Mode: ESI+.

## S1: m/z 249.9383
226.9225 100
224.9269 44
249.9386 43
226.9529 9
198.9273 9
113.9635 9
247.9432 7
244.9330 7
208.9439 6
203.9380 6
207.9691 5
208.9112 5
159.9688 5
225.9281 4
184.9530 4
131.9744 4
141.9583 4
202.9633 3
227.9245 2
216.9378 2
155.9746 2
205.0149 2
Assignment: Reads as inorganic or metal-containing ion. RT 12.3 min.

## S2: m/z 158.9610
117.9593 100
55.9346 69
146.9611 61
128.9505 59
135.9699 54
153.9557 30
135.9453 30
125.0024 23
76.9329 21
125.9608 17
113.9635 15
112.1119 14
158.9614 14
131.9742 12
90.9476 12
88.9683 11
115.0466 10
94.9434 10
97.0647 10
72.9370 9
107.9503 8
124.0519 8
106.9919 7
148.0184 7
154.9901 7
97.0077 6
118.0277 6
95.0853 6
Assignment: Reads as inorganic or metal-containing ion. RT 12.3 min.

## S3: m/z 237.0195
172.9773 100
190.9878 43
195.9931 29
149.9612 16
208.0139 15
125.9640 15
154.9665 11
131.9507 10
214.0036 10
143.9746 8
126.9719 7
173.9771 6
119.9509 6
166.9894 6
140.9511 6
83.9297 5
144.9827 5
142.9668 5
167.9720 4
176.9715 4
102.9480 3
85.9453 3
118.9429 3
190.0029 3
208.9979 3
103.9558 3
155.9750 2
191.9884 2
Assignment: Reads as inorganic or metal-containing ion. A better scan would help confirm this. RT 12.3 min.

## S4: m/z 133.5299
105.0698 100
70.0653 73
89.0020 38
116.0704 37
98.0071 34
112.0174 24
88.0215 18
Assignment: Unassigned. RT 12.3 min.

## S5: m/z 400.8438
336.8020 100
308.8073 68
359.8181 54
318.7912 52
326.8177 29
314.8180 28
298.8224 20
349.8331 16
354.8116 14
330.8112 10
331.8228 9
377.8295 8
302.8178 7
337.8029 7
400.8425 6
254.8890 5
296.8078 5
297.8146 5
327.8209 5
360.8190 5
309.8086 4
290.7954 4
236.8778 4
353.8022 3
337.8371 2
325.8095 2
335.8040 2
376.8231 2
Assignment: Reads as inorganic or metal-containing ion. RT 12.3 min.

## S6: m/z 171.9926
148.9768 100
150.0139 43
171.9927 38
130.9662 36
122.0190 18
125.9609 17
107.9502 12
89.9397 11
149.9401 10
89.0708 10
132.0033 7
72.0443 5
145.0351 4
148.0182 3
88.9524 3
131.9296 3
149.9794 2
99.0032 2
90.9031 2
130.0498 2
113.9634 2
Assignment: Reads as inorganic or metal-containing ion. RT 12.3 min.

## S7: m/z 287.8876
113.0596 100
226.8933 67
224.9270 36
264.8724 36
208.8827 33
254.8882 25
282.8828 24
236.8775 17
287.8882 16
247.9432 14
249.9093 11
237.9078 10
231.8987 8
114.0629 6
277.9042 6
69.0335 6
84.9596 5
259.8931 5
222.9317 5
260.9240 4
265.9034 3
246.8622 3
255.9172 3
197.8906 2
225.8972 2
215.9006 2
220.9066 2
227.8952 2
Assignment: Reads as inorganic or metal-containing ion. RT 12.3 min.

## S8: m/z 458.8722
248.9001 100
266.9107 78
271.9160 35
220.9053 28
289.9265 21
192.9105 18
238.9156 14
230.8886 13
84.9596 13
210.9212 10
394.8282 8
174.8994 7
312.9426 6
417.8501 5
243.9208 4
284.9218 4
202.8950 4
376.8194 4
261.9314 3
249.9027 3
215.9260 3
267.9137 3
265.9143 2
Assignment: Reads as inorganic or metal-containing ion. RT 12.3 min.

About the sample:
Source given for the study: built environment
Instrument: Q Exactive
Surface location: garbage_can
Extract: 50% ethanol
Material: metal surface swab
Setting: office building
Method: C18 positive ESI Q Exactive Plus
Dataset: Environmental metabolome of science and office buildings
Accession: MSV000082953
